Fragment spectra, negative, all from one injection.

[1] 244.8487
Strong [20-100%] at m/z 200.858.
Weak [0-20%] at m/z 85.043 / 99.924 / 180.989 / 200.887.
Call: Likely inorganic or metal-containing ion. This scan alone may not settle the call. Retention 267 s. Energy setting: 21.5.

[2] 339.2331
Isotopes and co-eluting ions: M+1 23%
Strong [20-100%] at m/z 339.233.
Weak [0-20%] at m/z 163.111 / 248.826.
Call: [M-H]- of C23H32O2, probably 2,2`-Methylenebis(6-tert-butyl-p-cresol), Cc1cc(Cc2cc(C)cc(C(C)(C)C)c2O)c(O)c(C(C)(C)C)c1. Retention 268 s. Energy setting: 21.5.

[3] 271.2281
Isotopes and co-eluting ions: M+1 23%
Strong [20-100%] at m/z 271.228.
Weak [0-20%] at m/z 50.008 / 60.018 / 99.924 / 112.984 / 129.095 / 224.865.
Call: The ion is C16H31O3-. This scan alone may not settle the call. Retention 269 s. Energy setting: 21.5.

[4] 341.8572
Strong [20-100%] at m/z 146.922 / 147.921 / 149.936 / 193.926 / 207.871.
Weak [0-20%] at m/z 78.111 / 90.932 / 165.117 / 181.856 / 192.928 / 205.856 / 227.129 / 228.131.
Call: Likely inorganic or metal-containing ion. Retention 269 s. Energy setting: 21.5.

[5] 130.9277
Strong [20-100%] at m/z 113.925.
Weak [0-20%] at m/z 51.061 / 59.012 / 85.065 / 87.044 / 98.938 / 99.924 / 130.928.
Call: Likely inorganic or metal-containing ion. Retention 270 s. Energy setting: 21.5.

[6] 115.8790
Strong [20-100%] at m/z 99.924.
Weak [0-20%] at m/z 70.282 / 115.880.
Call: Likely inorganic or metal-containing ion. This scan alone may not settle the call. The spectrum may be mixed. Retention 270 s. Energy setting: 21.5.

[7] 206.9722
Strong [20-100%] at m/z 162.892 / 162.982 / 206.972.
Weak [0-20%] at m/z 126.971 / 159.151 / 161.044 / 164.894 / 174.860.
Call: Likely inorganic or metal-containing ion. Retention 270 s. Energy setting: 21.5.

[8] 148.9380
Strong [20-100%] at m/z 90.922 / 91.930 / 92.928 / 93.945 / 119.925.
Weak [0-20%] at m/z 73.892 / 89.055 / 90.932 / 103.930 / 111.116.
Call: Likely inorganic or metal-containing ion. The spectrum may be mixed. Retention 270 s. Energy setting: 21.5.

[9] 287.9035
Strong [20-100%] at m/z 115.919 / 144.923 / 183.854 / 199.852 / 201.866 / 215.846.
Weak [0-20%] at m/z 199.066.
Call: Likely inorganic or metal-containing ion. Retention 270 s. Energy setting: 21.5.

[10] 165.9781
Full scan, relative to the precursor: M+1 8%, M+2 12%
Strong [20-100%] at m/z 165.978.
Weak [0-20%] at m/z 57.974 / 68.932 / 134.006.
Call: Likely inorganic or metal-containing ion. This scan alone may not settle the call. Retention 271 s. Energy setting: 21.5.

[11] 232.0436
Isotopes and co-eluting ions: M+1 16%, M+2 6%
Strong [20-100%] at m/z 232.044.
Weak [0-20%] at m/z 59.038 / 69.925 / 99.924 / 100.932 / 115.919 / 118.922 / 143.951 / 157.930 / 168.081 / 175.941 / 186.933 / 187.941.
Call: Likely inorganic or metal-containing ion. Retention 272 s. Energy setting: 21.5.

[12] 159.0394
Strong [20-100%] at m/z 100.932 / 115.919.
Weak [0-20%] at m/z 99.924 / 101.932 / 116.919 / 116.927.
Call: Likely inorganic or metal-containing ion. The spectrum may be mixed. Retention 272 s. Energy setting: 21.5.

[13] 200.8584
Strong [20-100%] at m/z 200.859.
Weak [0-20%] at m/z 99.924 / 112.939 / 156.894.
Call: Likely inorganic or metal-containing ion. This scan alone may not settle the call. Retention 273 s. Energy setting: 21.5.

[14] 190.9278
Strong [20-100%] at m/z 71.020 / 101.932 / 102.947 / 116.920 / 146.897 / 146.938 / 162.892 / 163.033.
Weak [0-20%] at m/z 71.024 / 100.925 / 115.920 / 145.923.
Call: Likely inorganic or metal-containing ion. The spectrum may be mixed. Retention 274 s. Energy setting: 21.5.

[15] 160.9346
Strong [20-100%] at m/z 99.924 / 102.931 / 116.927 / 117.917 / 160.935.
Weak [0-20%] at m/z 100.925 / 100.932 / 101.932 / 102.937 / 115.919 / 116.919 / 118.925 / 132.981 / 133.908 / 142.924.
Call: Likely inorganic or metal-containing ion. The spectrum may be mixed. Retention 275 s. Energy setting: 21.5.

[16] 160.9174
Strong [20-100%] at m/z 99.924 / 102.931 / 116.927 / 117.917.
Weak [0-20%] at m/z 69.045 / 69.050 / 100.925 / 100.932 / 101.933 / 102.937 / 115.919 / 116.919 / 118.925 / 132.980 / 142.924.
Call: Likely inorganic or metal-containing ion. The spectrum may be mixed. Retention 275 s. Energy setting: 21.5.

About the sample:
Organism or sample type: Solanum lycopersicum
Acquired on: Thermo Q Exactive Plus Orbitrap
Run details: material: roots; treatment: control (no waterlogging); extract: isopropanol/chloroform/methanol lipid extraction; method: C30 reversed phase, negative mode; strain: Moneymaker; chromatography: Reversed phase; Thermo Accucore C30 (150 x 2.1mm,2.6um)
Project: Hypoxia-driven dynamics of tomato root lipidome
